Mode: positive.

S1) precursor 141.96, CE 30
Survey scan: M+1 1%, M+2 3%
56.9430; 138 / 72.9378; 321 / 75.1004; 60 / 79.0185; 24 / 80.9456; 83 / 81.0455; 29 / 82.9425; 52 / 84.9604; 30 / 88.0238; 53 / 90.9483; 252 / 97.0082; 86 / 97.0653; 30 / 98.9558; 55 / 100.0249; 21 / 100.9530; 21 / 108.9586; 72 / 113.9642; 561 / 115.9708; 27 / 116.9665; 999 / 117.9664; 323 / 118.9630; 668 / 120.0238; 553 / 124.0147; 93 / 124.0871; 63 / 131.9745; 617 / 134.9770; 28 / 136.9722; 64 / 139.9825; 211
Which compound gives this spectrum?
Reads as inorganic or metal-containing ion. RT = 374 s

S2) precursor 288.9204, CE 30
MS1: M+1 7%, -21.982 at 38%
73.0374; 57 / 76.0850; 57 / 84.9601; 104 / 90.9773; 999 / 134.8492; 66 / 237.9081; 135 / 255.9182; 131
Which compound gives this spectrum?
Reads as inorganic or metal-containing ion. RT = 372 s

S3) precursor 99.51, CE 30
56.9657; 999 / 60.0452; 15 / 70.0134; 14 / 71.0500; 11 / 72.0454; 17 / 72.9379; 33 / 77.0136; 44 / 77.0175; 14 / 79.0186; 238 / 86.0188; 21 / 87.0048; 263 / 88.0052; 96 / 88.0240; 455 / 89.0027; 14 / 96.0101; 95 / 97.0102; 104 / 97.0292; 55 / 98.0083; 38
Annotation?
Formula: undetermined. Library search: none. The spectrum may be mixed. RT = 377 s

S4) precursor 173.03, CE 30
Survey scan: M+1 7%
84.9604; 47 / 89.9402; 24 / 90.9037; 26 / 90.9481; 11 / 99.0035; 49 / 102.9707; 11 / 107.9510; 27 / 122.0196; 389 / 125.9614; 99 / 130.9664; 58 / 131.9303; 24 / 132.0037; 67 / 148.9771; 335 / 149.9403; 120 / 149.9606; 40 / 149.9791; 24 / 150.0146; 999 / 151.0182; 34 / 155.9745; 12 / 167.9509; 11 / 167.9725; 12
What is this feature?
Reads as inorganic or metal-containing ion. RT = 375 s

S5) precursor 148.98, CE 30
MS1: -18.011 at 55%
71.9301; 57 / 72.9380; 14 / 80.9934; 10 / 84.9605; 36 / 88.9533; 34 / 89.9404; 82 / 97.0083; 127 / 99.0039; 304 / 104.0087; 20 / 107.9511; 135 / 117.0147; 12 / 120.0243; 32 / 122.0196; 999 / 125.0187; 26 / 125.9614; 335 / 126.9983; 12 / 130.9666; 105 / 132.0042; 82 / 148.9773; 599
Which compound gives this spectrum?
Reads as inorganic or metal-containing ion. RT = 376 s

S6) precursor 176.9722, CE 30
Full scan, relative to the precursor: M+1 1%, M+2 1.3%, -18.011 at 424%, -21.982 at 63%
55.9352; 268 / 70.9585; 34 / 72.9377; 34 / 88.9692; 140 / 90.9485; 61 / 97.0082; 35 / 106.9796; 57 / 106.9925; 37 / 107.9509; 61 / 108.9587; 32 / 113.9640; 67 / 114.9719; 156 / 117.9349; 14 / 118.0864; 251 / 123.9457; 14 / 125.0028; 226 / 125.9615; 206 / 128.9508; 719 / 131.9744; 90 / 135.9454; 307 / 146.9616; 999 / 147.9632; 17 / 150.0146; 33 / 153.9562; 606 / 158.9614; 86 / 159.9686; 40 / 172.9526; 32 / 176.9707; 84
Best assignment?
Reads as inorganic or metal-containing ion. RT = 375 s

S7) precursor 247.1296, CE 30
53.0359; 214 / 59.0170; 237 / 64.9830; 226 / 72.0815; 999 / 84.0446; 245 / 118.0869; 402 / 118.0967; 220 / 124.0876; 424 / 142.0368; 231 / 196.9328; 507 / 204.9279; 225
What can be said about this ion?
Fragments with one fitting formula: 118.0869 C5H12NO2+, 84.0446 C4H6NO+, 72.0815 C4H10N+. Often a marker: 84.0446 (glutamate or glutamine fragment); isomers are possible. Formula: undetermined. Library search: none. RT = 372 s

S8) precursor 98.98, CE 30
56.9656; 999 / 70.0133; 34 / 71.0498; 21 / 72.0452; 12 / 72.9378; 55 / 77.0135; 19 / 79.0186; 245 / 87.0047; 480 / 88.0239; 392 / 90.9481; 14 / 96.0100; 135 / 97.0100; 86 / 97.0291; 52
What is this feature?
Formula: undetermined. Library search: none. RT = 375 s

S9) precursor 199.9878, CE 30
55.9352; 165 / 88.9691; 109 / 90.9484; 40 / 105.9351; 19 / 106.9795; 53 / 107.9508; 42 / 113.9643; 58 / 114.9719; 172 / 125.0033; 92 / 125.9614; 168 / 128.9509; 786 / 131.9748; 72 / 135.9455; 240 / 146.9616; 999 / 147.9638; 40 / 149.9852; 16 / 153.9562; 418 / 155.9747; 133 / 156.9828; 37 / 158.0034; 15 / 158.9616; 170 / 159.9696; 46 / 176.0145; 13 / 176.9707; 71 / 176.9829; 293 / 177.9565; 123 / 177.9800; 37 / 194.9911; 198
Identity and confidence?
Reads as inorganic or metal-containing ion. RT = 374 s

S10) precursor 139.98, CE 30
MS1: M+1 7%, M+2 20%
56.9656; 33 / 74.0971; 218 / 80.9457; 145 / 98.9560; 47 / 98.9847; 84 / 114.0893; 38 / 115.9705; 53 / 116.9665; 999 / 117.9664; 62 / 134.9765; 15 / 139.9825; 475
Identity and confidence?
Reads as inorganic or metal-containing ion. RT = 375 s

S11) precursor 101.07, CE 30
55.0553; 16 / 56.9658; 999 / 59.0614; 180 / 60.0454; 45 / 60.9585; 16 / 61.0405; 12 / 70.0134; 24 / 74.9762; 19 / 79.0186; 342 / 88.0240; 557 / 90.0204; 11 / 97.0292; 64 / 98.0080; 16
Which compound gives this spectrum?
Fragments with one fitting formula: 59.0614 C2H7N2+. Formula: undetermined. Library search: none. The spectrum may be mixed. RT = 376 s

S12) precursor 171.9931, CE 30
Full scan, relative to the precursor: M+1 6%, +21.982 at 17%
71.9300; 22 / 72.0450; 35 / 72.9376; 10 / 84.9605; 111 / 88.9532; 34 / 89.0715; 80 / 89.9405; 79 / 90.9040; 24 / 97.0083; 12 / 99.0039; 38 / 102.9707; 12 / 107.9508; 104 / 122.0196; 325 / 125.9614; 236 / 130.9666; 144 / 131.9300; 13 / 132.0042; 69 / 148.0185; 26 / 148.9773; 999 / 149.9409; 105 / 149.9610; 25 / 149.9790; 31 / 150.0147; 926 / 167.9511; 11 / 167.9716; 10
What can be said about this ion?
Reads as inorganic or metal-containing ion. RT = 377 s

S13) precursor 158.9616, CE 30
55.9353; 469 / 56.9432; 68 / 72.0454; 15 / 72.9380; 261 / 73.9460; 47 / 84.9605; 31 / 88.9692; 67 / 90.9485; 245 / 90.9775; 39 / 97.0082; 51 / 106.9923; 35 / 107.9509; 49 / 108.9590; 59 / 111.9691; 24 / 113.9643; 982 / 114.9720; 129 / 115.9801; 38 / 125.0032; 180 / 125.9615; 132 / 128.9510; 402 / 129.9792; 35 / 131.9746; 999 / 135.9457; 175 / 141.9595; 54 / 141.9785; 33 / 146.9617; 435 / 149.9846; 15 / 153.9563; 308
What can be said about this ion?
Reads as inorganic or metal-containing ion. RT = 376 s

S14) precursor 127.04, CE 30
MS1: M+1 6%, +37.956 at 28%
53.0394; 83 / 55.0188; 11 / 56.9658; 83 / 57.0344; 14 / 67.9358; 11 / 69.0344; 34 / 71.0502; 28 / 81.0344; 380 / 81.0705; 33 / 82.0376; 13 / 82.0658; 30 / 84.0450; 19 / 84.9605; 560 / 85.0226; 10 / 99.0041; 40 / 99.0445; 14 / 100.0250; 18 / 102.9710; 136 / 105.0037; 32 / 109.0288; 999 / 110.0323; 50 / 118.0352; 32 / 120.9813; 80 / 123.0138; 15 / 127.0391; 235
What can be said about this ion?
Fragments with one fitting formula: 81.0344 C5H5O+, 53.0394 C4H5+. Formula: undetermined. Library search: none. RT = 377 s

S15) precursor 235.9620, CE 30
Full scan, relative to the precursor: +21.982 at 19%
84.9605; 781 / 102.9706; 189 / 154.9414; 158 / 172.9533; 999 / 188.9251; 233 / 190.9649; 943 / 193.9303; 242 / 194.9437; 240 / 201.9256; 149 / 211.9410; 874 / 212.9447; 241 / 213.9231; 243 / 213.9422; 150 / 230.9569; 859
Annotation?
Reads as inorganic or metal-containing ion. RT = 376 s

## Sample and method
Sample origin: Zea mays
Mass spectrometer: Thermo Q Exactive Orbitrap
Time: 16 days after pollination
Method: positive mode
Treatment: control temperature (normal day / normal night)
Material: Maize kernel
Sample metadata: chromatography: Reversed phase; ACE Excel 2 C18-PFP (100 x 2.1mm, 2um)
Title: 2014 Biotron Experiment Metabolites
